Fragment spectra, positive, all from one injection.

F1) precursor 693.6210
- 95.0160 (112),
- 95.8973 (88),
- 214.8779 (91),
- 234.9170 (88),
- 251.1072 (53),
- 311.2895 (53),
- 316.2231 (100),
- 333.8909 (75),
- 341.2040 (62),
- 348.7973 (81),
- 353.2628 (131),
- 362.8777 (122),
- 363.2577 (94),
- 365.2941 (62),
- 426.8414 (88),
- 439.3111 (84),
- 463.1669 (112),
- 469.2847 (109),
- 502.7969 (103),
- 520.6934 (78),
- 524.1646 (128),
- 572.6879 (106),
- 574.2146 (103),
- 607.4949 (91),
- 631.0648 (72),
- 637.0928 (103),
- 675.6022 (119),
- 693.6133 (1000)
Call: Ion formula probably C40H85O8+. This ion alone may not settle the call. Much of the strong signal is not assigned to this ion. Observed at 312 s.

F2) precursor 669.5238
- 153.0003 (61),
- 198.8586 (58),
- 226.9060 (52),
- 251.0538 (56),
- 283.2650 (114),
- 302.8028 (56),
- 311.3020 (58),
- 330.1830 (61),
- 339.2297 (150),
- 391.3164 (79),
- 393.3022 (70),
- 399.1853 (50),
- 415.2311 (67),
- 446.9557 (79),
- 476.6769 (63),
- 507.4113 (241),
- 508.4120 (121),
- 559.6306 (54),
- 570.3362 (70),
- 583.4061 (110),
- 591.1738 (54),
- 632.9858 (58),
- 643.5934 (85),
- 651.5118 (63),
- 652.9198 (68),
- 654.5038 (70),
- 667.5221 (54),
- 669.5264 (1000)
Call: Ion formula probably C34H73N2O10+. This ion alone may not settle the call. Observed at 316 s.

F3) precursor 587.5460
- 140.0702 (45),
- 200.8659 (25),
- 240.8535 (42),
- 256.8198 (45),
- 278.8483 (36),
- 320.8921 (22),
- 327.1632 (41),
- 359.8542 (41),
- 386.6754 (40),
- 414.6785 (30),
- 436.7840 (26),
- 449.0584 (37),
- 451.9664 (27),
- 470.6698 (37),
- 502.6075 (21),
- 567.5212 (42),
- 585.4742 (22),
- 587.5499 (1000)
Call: Ion formula probably C36H72N2NaO2+. This ion alone may not settle the call. Observed at 312 s.

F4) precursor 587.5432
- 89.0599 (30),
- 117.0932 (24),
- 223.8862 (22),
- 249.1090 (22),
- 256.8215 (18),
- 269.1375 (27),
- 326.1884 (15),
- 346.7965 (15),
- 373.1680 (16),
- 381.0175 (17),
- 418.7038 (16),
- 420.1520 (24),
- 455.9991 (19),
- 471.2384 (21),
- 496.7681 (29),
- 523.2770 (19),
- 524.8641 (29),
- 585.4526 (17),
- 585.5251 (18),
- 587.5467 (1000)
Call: Ion formula probably C36H72N2NaO2+. This ion alone may not settle the call. Observed at 321 s.

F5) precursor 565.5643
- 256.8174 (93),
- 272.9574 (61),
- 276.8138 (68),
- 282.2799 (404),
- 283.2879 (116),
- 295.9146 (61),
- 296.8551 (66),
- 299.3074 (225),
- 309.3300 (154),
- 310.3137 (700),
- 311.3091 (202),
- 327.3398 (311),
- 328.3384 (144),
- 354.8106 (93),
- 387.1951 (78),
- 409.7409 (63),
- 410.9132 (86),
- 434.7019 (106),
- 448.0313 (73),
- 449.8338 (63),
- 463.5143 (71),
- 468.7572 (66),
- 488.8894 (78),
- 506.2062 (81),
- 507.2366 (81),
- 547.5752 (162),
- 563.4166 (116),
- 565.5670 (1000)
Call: Composition C36H73N2O2+; not identified further. A better scan would help confirm this. Observed at 321 s.

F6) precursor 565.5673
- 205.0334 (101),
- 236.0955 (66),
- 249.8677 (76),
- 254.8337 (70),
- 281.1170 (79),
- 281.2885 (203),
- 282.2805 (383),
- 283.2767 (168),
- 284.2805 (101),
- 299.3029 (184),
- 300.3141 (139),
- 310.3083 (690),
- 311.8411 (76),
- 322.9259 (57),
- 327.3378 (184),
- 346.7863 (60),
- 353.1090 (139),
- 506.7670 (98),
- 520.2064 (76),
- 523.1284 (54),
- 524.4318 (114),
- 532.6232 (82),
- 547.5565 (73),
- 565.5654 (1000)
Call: Tentatively N-[2-(hexadecanoylamino)ethyl]octadecanamide, CCCCCCCCCCCCCCCCCC(=O)NCCNC(=O)CCCCCCCCCCCCCCC or a related isomer (C36H72N2O2, [M+H]+). A better scan would help confirm this. Observed at 318 s.
Fragment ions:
- 565.5654 = C36H73N2O2+ precursor
- 547.5565 = C36H71N2O+ (H2O lost)
- 327.3378 = C20H43N2O+
- 310.3083 = C20H40NO+
- 299.3029 = C18H39N2O+
- 282.2805 = C18H36NO+
Structure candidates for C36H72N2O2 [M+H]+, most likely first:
- 69% N-[2-(hexadecanoylamino)ethyl]octadecanamide, CCCCCCCCCCCCCCCCCC(=O)NCCNC(=O)CCCCCCCCCCCCCCC
- 31% other

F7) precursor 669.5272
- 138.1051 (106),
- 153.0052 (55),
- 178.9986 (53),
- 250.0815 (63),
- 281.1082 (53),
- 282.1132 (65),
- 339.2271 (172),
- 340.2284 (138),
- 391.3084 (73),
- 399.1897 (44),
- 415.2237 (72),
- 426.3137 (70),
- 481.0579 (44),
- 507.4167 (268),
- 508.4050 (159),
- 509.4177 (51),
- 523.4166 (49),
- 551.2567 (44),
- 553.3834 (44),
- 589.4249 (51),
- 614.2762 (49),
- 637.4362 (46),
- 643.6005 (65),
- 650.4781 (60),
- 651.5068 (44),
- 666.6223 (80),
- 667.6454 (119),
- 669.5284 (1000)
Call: Ion formula probably C34H73N2O10+. This ion alone may not settle the call. Observed at 319 s.

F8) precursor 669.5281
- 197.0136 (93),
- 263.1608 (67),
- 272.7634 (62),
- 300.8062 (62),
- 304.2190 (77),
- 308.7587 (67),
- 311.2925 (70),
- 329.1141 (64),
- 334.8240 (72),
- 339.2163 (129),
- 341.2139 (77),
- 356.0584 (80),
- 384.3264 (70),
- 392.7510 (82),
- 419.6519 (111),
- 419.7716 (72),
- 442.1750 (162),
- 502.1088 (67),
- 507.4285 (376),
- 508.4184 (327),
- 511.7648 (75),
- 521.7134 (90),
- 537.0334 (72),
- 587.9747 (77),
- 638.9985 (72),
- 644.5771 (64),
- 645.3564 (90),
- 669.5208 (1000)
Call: Ion formula probably C34H73N2O10+. This ion alone may not settle the call. Observed at 311 s.

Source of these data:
Organism: Homo sapiens
Mass spectrometer: maXis
Study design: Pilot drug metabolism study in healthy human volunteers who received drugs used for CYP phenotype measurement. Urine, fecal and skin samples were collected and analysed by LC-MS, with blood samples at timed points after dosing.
Run type: standard
Study: DrugMetabolism
Tags: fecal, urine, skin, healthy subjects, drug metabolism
